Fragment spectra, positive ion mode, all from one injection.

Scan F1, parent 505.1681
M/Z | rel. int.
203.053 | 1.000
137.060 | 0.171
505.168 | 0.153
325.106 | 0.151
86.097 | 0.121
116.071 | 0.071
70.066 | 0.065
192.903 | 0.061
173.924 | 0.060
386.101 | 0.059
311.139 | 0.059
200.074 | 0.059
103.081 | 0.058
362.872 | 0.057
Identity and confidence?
By mass alone: 137.060 C8H9O2+, 116.071 C5H10NO2+, 86.097 C5H12N+, 70.066 C4H8N+. No confident formula. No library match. Elutes at 2.1 min.

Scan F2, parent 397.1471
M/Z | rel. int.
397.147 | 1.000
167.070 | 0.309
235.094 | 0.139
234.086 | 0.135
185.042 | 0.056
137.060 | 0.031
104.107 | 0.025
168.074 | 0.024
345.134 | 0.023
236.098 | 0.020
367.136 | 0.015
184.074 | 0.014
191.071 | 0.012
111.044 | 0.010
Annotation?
Tentatively Dihydrosyringin, COc1cc(CCCO)cc(OC)c1OC1OC(CO)C(O)C(O)C1O or a related isomer (C17H26O9, [M+Na]+). Elutes at 2.2 min.
Ranked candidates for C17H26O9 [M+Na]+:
- Dihydrosyringin, COc1cc(CCCO)cc(OC)c1OC1OC(CO)C(O)C(O)C1O 0.41
- something else 0.59
Fragment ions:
- 397.147 = precursor
- 367.136 = C16H24NaO8+ (loss of CH2O)
- 235.094 = C11H16NaO4+ (loss of C6H10O5)
- 234.086 = C11H15NaO4+•
- 185.042 = C6H10NaO5+
- 167.070 = C9H11O3+
- 137.060 = C8H9O2+

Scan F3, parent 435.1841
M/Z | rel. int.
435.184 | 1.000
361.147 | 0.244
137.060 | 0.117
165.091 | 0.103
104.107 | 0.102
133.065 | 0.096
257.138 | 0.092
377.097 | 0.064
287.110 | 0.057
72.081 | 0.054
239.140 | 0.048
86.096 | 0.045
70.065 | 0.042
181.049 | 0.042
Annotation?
By mass alone: 137.060 C8H9O2+, 104.107 C5H14NO+, 86.096 C5H12N+, 72.081 C4H10N+, 70.065 C4H8N+. No confident formula. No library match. Elutes at 2.3 min.

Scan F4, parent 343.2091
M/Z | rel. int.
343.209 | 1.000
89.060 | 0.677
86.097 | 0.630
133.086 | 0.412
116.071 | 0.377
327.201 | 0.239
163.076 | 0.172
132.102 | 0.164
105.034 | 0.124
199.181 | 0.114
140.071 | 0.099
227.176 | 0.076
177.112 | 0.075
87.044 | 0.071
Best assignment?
By mass alone: 140.071 C7H10NO2+, 133.086 C6H13O3+, 132.102 C6H14NO2+, 116.071 C5H10NO2+, 89.060 C4H9O2+, 87.044 C4H7O2+, 86.097 C5H12N+. No confident formula. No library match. Elutes at 2.4 min.

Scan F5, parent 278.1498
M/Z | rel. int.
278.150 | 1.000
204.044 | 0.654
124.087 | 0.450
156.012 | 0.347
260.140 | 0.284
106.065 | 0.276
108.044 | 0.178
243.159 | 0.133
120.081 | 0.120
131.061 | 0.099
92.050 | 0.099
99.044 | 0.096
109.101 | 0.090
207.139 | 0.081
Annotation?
Precursor loses H2O to 260.140. By mass alone: 131.061 C8H7N2+, 124.087 C6H10N3+, 120.081 C8H10N+, 109.101 C8H13+, 108.044 C6H6NO+, 106.065 C7H8N+, 99.044 C5H7O2+, 92.050 C6H6N+. No confident formula. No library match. Elutes at 2.4 min.

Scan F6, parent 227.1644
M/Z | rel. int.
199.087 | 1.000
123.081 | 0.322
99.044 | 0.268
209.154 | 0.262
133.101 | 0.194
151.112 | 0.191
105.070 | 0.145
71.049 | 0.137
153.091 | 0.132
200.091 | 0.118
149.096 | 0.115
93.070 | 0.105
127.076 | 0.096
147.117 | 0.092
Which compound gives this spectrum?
C13H23O3+; most likely C13H22O3 as [M+H]+. No structure assigned. Elutes at 2.6 min.
Fragment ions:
- 209.154 = C13H21O2+ (loss of H2O)
- 153.091 = C9H13O2+ (loss of C4H10O)
- 151.112 = C10H15O+ (loss of C3H8O2)
- 149.096 = C10H13O+ (loss of C3H10O2)
- 147.117 = C11H15+ (loss of C2H8O3)
- 133.101 = C10H13+ (loss of C3H10O3)
- 127.076 = C7H11O2+ (loss of C6H12O)
- 123.081 = C8H11O+ (loss of C5H12O2)
- 105.070 = C8H9+ (loss of C5H14O3)
- 99.044 = C5H7O2+ (loss of C8H16O)
- 93.070 = C7H9+ (loss of C6H14O3)
- 71.049 = C4H7O+ (loss of C9H16O2)

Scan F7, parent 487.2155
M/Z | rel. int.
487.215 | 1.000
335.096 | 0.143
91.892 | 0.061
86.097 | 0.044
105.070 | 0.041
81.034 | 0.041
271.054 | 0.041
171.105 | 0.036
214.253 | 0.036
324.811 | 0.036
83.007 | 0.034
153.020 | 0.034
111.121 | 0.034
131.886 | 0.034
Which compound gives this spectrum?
By mass alone: 105.070 C8H9+, 86.097 C5H12N+, 81.034 C5H5O+. No confident formula. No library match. Elutes at 2.9 min.

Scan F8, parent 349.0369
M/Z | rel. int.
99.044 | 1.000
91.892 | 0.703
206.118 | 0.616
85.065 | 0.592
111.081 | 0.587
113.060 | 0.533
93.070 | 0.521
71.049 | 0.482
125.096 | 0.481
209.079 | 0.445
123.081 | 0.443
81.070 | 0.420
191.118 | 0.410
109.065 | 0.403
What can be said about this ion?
Tentatively Sulfadimethoxine, COc1cc(NS(=O)(=O)c2ccc(N)cc2)nc(OC)n1 or a related isomer (C12H14N4O4S, [M+K]+). Another ion of the same compound would help confirm this. Elutes at 3.4 min.
Fragment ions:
- 209.079 = C9H11N3O3+•
- 125.096 = C8H13O+
- 123.081 = C8H11O+
- 113.060 = C6H9O2+
- 111.081 = C7H11O+
- 109.065 = C7H9O+
- 99.044 = C5H7O2+
- 93.070 = C7H9+
- 85.065 = C5H9O+
- 81.070 = C6H9+
- 71.049 = C4H7O+

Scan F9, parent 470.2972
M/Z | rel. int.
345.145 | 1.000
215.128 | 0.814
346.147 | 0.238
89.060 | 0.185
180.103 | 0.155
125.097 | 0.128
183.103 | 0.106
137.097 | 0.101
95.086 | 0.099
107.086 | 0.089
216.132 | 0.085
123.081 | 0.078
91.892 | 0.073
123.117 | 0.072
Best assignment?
By mass alone: 137.097 C9H13O+, 125.097 C8H13O+, 123.117 C9H15+, 123.081 C8H11O+, 107.086 C8H11+, 95.086 C7H11+, 89.060 C4H9O2+. No confident formula. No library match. Elutes at 3.5 min.

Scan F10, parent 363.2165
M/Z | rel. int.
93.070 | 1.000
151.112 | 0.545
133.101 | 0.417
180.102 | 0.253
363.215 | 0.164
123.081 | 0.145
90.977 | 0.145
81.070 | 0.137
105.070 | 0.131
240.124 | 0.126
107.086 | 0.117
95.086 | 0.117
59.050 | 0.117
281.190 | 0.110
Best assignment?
Candidate ion formulas, none certain: C21H31O5+ (score 0.60, explains 78%). Top candidate: [M+H]+ of C21H30O5. Under C21H31O5+: main product ions: 281.190 C20H25O+, 151.112 C10H15O+, 133.101 C10H13+, 123.081 C8H11O+, 107.086 C8H11+, 105.070 C8H9+, 95.086 C7H11+, 93.070 C7H9+, 81.070 C6H9+, 59.050 C3H7O+. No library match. Elutes at 3.6 min.

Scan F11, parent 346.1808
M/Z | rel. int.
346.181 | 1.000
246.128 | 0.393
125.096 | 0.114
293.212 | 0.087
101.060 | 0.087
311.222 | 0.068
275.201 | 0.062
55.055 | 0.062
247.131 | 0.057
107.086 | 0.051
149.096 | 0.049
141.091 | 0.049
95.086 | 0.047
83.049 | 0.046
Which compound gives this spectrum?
By mass alone: 149.096 C10H13O+, 141.091 C8H13O2+, 125.096 C8H13O+, 107.086 C8H11+, 101.060 C5H9O2+, 95.086 C7H11+, 83.049 C5H7O+, 55.055 C4H7+. Candidate ion formulas, none certain: C23H24NO2+ (score 0.43, explains 75%). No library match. Elutes at 3.6 min.

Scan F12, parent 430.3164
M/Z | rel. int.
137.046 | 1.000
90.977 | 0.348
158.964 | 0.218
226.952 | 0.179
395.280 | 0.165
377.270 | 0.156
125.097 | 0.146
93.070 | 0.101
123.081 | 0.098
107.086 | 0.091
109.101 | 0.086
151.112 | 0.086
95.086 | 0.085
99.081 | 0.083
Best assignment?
Ion formula probably C23H44NO6+. Another ion of the same compound would help confirm this. Elutes at 4.1 min.

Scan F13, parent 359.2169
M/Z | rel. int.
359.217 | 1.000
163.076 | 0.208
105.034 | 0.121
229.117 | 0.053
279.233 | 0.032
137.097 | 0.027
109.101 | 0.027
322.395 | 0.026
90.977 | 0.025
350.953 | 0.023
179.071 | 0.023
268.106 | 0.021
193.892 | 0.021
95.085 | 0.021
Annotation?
By mass alone: 109.101 C8H13+, 95.085 C7H11+. No confident formula. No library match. Elutes at 4.8 min.

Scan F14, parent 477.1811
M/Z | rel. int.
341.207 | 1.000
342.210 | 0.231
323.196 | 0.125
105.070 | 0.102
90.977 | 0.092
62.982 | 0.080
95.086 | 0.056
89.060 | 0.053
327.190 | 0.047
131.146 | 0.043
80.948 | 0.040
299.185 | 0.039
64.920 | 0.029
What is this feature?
By mass alone: 105.070 C8H9+, 95.086 C7H11+, 89.060 C4H9O2+. No confident formula. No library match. Elutes at 5.5 min.

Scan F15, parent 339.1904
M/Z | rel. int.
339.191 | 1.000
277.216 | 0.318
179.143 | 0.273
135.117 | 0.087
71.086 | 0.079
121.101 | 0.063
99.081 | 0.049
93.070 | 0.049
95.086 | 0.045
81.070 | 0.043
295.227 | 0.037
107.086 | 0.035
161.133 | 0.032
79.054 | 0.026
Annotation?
By mass alone: 161.133 C12H17+, 135.117 C10H15+, 121.101 C9H13+, 107.086 C8H11+, 99.081 C6H11O+, 95.086 C7H11+, 93.070 C7H9+, 81.070 C6H9+, 79.054 C6H7+, 71.086 C5H11+. No confident formula. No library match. Elutes at 5.6 min.

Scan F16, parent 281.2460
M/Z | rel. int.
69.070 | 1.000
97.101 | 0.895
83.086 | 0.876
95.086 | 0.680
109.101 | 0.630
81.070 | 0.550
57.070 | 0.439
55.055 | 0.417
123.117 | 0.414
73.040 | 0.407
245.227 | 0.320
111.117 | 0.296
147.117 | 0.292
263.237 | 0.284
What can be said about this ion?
By mass alone: 123.117 C9H15+, 111.117 C8H15+, 109.101 C8H13+, 97.101 C7H13+, 95.086 C7H11+, 83.086 C6H11+, 81.070 C6H9+, 73.040 C2H5N2O+, 69.070 C5H9+, 57.070 C4H9+, 55.055 C4H7+. No confident formula. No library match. Elutes at 5.6 min.

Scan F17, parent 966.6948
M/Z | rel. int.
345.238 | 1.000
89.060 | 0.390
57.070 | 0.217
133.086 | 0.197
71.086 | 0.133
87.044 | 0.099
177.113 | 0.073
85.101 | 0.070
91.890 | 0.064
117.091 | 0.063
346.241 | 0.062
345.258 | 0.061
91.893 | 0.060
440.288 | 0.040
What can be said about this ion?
Ion formula probably C47H100NO18+. This spectrum alone may not be enough to confirm it. Much of the strong signal is not assigned to this ion. Elutes at 5.9 min.

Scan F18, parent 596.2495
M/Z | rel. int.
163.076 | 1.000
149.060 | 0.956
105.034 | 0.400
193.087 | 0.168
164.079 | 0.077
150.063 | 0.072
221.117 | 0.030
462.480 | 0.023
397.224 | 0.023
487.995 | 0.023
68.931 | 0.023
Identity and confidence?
C32H38NO10+; most likely C32H34O10 as [M+NH4]+. No structure assigned. Elutes at 5.9 min.
Fragment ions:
- 193.087 = C11H13O3+
- 163.076 = C10H11O2+
- 149.060 = C9H9O2+
- 105.034 = C7H5O+

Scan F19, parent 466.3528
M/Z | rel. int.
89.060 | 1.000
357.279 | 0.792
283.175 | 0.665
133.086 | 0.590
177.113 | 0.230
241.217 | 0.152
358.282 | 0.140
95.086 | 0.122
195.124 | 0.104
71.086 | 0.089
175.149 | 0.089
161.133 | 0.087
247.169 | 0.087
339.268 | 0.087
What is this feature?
Ion formula probably C27H48NO5+. Elutes at 6.0 min.
Fragment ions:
- 357.279 = C24H37O2+ (loss of C3H11NO3)
- 339.268 = C24H35O+ (loss of C3H13NO4)
- 247.169 = C16H23O2+
- 241.217 = C15H29O2+
- 195.124 = C8H19O5+
- 175.149 = C13H19+
- 161.133 = C12H17+
- 95.086 = C7H11+
- 71.086 = C5H11+

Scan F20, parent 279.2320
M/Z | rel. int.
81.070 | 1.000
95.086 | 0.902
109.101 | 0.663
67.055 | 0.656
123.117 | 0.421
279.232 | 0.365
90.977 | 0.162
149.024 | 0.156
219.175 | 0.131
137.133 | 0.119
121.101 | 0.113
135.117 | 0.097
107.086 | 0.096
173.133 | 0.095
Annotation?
Tentatively the lipid FA 18:2;O (C18H32O3, [M+H-H2O]+). Elutes at 6.4 min.
Fragment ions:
- 279.232 = precursor
- 219.175 = C15H23O+ (loss of C3H8O)
- 137.133 = C10H17+ (loss of C8H14O2)
- 135.117 = C10H15+ (loss of C8H16O2)
- 123.117 = C9H15+ (loss of C9H16O2)
- 121.101 = C9H13+ (loss of C9H18O2)
- 109.101 = C8H13+ (loss of C10H18O2)
- 107.086 = C8H11+ (loss of C10H20O2)
- 95.086 = C7H11+ (loss of C11H20O2)
- 81.070 = C6H9+ (loss of C12H22O2)
- 67.055 = C5H7+

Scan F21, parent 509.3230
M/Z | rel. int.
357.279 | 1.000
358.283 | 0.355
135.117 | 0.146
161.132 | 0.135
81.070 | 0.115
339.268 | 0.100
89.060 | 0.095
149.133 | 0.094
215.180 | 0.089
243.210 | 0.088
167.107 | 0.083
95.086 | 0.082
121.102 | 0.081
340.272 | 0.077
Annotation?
By mass alone: 167.107 C10H15O2+, 161.132 C12H17+, 149.133 C11H17+, 135.117 C10H15+, 121.102 C9H13+, 95.086 C7H11+, 89.060 C4H9O2+, 81.070 C6H9+. Candidate ion formulas, none certain: C27H45N2O7+ (score 0.24, explains 96%). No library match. Elutes at 6.7 min.

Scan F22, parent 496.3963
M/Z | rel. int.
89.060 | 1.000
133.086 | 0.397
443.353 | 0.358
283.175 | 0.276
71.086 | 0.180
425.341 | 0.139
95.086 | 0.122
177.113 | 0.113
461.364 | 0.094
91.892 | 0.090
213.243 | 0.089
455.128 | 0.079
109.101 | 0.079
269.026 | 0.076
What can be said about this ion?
By mass alone: 133.086 C6H13O3+, 109.101 C8H13+, 95.086 C7H11+, 89.060 C4H9O2+, 71.086 C5H11+. No confident formula. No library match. Elutes at 6.8 min.

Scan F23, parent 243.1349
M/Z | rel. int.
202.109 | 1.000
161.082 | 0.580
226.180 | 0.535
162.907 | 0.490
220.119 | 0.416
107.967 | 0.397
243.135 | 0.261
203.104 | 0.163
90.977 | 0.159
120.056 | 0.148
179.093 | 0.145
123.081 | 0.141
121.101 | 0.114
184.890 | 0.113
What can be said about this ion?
Ion formula probably C12H15N6+. Another ion of the same compound would help confirm this. Much of the strong signal is not assigned to this ion. Elutes at 7.4 min.

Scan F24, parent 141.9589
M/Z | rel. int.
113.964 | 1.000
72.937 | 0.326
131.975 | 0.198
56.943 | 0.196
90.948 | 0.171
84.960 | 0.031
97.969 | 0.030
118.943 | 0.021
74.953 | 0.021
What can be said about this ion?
Likely inorganic or metal-containing ion. Elutes at 9.1 min.

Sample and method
Source: Homo sapiens
Acquired on: Q Exactive
Study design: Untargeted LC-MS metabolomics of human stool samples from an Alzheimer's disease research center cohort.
Sample metadata: material: stool
Dataset: U19 Stanford ADRC Samples
